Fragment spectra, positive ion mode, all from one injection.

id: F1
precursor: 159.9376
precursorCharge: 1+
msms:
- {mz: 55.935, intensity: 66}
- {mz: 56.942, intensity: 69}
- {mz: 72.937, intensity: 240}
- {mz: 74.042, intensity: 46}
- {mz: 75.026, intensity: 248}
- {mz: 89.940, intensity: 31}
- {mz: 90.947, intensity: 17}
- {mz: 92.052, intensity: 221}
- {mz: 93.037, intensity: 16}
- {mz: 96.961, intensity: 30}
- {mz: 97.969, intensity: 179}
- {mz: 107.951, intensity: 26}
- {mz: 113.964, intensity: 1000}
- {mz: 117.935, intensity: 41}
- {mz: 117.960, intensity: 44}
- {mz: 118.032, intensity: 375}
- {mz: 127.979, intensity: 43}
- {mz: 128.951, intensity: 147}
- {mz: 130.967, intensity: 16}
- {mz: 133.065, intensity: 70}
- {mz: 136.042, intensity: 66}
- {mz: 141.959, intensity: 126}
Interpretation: Reads as inorganic or metal-containing ion. It comes off at 414 s.

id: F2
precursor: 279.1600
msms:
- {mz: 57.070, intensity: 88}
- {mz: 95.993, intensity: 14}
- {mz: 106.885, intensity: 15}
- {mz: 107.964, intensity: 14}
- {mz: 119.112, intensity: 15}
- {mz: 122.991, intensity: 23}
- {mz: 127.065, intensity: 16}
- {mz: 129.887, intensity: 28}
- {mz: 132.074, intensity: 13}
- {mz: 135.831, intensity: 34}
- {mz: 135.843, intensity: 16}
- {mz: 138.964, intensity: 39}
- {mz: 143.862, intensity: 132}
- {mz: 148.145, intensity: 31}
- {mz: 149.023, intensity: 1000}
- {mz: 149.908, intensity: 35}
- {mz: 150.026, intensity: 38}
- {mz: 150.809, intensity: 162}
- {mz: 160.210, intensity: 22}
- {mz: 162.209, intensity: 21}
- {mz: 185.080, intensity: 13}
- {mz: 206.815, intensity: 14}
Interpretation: Ion formula probably C16H23O4+. A better scan would help confirm this. It comes off at 328 s.
Chance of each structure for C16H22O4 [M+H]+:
  Dibutyl phthalate, CCCCOC(=O)c1ccccc1C(=O)OCCCC, p=0.24
  Diisobutyl phthalate, CC(C)COC(=O)c1ccccc1C(=O)OCC(C)C, p=0.06
  MEHP, CCCCC(CC)COC(=O)c1ccccc1C(=O)O, p=0.03
  Octyl hydrogen phthalate, CCCCCCCCOC(=O)c1ccccc1C(=O)O, p=0.03
  something else, p=0.64
Annotated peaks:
  57.070 = C4H9+
  149.023 = C8H5O3+

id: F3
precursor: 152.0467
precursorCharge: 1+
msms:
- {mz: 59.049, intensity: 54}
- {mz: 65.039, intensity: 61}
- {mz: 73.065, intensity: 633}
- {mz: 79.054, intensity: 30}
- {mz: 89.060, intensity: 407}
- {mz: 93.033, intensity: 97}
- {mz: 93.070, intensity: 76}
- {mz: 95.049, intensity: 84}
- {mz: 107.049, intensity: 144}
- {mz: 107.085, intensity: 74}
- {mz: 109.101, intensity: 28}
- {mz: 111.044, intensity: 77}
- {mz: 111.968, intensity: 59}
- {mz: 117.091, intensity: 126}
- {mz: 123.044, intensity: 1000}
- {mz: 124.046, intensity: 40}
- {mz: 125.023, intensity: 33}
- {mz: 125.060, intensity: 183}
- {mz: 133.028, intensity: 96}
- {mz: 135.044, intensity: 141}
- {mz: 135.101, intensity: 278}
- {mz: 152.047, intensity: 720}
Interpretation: Ion formula probably C6H11KNO+. This ion alone may not settle the call. It comes off at 313 s.
Annotated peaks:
  59.049 = C3H7O+ loss of C3H4KN
  65.039 = C5H5+ loss of CH6KNO
  73.065 = C4H9O+ loss of C2H2KN
  95.049 = C6H7O+ loss of H4KN
  152.047 = precursor

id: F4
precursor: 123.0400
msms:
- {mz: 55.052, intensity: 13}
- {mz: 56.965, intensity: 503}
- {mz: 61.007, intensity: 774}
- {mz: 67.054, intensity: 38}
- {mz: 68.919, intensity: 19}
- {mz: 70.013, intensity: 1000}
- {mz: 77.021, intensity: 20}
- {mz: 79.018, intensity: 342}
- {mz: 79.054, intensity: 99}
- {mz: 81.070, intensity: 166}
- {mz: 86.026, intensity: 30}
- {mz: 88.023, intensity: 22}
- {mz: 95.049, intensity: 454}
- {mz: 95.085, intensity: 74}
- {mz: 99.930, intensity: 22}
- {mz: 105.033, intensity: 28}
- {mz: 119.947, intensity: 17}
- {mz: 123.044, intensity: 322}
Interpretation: No annotation. It comes off at 412 s.

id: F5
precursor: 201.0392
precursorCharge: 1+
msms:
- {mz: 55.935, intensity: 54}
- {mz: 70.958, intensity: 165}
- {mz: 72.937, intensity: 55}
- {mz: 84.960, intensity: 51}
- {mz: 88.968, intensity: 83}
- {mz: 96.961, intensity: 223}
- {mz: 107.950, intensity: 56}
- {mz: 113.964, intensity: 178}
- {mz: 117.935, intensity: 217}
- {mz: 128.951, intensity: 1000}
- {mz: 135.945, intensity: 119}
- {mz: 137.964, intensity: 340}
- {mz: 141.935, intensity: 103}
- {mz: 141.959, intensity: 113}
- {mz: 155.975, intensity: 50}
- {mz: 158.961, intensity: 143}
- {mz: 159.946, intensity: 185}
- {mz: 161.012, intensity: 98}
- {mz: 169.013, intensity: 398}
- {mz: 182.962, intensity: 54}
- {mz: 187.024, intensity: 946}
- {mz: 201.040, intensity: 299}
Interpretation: C8H9O6+; most likely C8H8O6 as [M+H]+. No structure assigned. Much of the strong signal is not assigned to this ion. It comes off at 400 s.

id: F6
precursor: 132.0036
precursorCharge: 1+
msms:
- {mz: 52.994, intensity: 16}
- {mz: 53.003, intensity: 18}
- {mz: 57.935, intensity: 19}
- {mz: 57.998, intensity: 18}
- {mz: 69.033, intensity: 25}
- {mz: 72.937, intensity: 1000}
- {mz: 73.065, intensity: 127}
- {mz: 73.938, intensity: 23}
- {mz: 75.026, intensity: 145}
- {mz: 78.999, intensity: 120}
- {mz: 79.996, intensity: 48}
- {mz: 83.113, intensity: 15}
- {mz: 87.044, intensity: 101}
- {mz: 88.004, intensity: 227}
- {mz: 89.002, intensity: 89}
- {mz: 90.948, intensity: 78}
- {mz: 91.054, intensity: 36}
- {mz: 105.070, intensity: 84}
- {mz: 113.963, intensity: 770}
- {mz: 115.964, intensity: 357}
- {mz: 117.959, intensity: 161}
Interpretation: No annotation. It comes off at 342 s.

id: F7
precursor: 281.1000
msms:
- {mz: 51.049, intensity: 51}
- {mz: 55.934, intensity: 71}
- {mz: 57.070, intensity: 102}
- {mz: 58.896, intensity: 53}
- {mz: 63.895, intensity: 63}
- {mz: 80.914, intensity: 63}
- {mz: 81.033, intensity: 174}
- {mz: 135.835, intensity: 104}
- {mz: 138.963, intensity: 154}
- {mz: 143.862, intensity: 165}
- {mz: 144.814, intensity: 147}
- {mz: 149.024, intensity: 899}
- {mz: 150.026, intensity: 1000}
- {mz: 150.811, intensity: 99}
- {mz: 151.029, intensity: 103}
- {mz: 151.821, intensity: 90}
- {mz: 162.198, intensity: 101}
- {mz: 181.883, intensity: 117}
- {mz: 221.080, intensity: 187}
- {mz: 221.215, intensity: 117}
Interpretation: Fragments with one fitting formula: 81.033 C5H5O+, 57.070 C4H9+. It comes off at 328 s.

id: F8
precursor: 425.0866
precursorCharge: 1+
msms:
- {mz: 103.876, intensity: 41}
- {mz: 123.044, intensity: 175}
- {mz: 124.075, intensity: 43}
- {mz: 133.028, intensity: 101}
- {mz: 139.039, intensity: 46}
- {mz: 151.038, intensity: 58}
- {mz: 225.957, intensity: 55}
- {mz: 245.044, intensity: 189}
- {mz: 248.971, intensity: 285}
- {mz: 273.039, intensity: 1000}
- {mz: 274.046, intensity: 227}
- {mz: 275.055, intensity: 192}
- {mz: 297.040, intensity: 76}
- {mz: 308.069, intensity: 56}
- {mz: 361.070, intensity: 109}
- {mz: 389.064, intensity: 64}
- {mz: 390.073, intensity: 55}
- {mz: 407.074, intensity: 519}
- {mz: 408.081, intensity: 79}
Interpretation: Ion formula probably C22H17O9+. It comes off at 414 s.
Chance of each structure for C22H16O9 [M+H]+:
  O=c1oc2cc(O)c3c(c2c2cc(O)c(O)cc12)OC(c1ccc(O)c(O)c1)C(O)C3, p=0.36
  O=C1OC2C(c3ccc(O)c(O)c3)Oc3cc(O)ccc3C2c2c1cc(O)c(O)c2O, p=0.06
  something else, p=0.58
Annotated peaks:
  123.044 = C7H7O2+
  133.028 = C8H5O2+
  139.039 = C7H7O3+
  151.038 = C8H7O3+
  245.044 = C13H9O5+
  273.039 = C14H9O6+
  275.055 = C14H11O6+
  297.040 = C16H9O6+
  361.070 = C21H13O6+ loss of CH2O2 + H2O
  389.064 = C22H13O7+ loss of 2 H2O
  407.074 = C22H15O8+ loss of H2O

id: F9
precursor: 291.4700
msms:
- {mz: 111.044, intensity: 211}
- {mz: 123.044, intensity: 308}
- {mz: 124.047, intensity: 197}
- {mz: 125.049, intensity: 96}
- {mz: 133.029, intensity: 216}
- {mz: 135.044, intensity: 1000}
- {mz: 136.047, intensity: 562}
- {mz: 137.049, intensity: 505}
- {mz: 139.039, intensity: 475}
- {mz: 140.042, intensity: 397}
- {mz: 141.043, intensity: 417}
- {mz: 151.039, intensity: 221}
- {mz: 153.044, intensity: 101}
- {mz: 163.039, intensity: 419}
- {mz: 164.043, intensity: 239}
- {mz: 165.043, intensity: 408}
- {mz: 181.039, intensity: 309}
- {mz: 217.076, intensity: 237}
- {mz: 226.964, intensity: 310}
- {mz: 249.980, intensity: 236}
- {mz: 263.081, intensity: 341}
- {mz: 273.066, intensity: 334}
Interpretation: Not annotated. It comes off at 308 s.

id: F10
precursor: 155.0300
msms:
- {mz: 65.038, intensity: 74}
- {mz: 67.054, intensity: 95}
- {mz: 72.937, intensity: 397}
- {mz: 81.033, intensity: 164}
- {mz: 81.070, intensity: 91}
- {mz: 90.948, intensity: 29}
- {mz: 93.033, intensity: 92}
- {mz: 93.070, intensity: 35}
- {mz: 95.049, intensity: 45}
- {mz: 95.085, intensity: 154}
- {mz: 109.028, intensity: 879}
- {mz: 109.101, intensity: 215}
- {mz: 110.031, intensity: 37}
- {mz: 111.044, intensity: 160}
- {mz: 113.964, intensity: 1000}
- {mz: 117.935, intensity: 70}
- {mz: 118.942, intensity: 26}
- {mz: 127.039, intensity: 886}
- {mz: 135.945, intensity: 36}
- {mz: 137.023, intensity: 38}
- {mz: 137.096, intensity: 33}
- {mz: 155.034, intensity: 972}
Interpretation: No annotation. It comes off at 316 s.

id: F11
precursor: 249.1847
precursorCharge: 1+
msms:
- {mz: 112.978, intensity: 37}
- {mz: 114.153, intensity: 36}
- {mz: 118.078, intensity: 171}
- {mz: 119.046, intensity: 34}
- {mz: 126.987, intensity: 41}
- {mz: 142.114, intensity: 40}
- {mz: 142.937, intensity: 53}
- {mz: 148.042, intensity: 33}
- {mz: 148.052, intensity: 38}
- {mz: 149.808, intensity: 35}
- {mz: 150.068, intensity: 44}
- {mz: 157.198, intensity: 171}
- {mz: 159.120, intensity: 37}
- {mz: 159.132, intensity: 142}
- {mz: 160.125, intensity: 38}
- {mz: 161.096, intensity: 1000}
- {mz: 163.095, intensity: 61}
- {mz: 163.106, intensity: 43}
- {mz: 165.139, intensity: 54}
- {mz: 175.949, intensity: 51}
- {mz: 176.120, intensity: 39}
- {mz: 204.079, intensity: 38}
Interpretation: C16H25O2+; most likely C16H24O2 as [M+H]+. No structure assigned. It comes off at 418 s.
Annotated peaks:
  118.078 = C9H10+•
  161.096 = C11H13O+ loss of C5H12O

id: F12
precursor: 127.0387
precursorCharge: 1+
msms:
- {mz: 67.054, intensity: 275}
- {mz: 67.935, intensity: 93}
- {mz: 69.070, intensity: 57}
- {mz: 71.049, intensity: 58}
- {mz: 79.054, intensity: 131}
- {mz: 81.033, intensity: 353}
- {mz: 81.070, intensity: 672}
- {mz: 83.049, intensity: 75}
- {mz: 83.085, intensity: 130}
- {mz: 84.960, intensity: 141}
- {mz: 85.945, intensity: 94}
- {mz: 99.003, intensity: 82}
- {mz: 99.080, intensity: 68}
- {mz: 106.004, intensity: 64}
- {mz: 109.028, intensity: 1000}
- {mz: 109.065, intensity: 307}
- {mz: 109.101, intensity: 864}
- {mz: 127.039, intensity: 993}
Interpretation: Ion formula probably C6H7O3+. May be an in-source fragment. It comes off at 308 s.

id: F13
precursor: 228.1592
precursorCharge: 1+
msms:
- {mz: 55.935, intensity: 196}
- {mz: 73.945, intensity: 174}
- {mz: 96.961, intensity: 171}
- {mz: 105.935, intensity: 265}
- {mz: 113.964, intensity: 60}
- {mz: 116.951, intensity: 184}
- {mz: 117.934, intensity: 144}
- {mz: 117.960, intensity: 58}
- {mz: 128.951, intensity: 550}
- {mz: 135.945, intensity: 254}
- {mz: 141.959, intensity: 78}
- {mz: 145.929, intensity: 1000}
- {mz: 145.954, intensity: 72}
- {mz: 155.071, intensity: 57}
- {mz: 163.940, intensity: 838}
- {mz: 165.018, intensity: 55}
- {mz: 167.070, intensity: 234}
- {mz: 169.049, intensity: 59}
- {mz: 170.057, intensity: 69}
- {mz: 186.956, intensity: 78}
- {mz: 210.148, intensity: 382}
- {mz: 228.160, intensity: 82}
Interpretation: Ion formula probably C12H22NO3+. Much of the strong signal is not assigned to this ion. It comes off at 384 s.

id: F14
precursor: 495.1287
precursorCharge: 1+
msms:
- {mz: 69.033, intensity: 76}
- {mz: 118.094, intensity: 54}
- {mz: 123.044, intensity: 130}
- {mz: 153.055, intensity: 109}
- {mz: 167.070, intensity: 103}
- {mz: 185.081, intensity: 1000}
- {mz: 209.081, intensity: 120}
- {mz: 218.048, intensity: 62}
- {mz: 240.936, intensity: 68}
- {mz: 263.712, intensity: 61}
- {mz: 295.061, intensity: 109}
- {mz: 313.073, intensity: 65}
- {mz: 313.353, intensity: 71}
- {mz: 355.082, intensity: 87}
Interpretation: Fragments with one fitting formula: 153.055 C8H9O3+, 123.044 C7H7O2+, 69.033 C4H5O+. It comes off at 367 s.

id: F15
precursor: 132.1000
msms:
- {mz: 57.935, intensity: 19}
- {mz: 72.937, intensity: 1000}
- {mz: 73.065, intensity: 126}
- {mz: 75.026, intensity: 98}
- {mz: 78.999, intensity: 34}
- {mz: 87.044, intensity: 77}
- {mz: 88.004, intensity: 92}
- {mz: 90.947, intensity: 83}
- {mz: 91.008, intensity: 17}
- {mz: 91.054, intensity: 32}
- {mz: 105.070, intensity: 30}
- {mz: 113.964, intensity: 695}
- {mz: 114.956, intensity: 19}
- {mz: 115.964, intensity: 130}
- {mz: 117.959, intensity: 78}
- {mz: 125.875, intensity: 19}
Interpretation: Fragments with one fitting formula: 87.044 C4H7O2+, 73.065 C4H9O+. It comes off at 337 s.

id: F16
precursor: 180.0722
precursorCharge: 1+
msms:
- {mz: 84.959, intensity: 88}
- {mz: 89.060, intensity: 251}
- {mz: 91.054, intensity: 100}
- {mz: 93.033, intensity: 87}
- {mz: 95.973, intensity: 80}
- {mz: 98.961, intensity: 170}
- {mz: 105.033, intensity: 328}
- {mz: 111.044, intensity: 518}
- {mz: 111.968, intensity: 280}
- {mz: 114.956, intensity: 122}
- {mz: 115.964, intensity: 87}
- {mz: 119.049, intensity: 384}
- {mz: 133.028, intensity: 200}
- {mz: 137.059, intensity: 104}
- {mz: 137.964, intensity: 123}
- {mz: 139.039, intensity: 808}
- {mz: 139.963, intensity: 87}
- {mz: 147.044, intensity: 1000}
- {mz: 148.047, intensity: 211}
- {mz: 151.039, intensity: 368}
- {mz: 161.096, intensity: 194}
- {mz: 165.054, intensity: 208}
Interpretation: No confident match or formula. It comes off at 326 s.

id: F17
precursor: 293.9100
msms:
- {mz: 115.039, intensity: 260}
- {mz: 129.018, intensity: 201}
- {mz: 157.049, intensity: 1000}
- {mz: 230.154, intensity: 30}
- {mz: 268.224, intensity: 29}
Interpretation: Unassigned. It comes off at 312 s.

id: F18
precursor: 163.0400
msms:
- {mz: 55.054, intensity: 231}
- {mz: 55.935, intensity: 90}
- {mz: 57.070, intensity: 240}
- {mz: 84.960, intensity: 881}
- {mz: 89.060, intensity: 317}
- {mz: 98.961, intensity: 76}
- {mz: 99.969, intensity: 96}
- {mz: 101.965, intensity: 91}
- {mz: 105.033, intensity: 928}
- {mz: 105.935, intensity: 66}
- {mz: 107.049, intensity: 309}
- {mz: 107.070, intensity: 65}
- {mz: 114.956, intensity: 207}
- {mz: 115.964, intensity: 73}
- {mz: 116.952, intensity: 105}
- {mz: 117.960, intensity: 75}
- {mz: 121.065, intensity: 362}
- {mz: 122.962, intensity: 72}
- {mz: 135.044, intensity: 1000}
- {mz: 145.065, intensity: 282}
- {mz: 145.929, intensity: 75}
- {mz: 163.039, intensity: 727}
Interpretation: Fragments with one fitting formula: 107.049 C7H7O+, 89.060 C4H9O2+. It comes off at 373 s.

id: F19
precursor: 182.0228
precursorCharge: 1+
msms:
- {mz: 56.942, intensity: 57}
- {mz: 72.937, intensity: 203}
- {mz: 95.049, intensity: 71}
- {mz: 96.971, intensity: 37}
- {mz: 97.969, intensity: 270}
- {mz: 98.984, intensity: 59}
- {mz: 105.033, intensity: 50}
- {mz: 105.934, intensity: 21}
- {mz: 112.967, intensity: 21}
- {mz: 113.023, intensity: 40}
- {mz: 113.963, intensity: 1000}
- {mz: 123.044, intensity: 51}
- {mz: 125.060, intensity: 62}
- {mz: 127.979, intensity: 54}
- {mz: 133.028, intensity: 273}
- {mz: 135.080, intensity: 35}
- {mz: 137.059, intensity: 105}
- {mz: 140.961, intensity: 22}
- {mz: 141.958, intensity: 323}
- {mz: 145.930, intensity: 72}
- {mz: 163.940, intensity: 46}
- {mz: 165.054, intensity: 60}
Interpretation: Reads as inorganic or metal-containing ion. It comes off at 317 s.

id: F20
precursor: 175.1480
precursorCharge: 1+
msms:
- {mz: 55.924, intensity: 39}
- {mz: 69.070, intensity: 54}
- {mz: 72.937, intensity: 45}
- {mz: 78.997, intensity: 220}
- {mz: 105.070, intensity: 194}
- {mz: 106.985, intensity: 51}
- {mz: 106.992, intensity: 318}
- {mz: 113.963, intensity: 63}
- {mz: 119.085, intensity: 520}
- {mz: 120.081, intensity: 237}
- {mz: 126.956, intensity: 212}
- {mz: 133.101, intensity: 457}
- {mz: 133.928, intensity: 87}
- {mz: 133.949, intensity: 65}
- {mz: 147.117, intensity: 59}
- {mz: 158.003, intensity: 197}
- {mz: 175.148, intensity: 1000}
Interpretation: Neutral losses: C2H4 to 147.117, C3H6 to 133.101, C4H8 to 119.085. Fragments with one fitting formula: 147.117 C11H15+, 133.101 C10H13+, 119.085 C9H11+, 105.070 C8H9+, 69.070 C5H9+. It comes off at 415 s.

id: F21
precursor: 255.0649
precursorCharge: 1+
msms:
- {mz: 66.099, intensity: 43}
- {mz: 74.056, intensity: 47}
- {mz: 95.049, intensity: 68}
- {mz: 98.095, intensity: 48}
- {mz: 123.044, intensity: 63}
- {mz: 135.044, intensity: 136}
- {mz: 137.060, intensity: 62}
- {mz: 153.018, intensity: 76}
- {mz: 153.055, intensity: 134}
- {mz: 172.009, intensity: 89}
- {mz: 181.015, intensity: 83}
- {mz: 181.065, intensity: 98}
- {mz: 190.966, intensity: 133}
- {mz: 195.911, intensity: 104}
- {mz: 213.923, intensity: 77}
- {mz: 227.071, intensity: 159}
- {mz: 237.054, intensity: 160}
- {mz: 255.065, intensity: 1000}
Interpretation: Composition C15H11O4+; not identified further. It comes off at 438 s.

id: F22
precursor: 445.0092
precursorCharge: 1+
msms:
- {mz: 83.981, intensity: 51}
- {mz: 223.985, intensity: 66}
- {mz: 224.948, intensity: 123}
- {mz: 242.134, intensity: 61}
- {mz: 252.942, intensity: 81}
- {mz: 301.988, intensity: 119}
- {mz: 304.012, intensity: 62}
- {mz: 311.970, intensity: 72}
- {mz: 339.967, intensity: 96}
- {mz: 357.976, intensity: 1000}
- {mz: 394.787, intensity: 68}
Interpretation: Reads as inorganic or metal-containing ion. It comes off at 440 s.

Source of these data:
Organisms in the study include: Bacteria, Fungi
Mass spectrometer: Q Exactive Plus
Sample: extract: 50% methanol soak; method: reverse phase LC-MS/MS, Q Exactive Plus; material: wood shavings extract
Study: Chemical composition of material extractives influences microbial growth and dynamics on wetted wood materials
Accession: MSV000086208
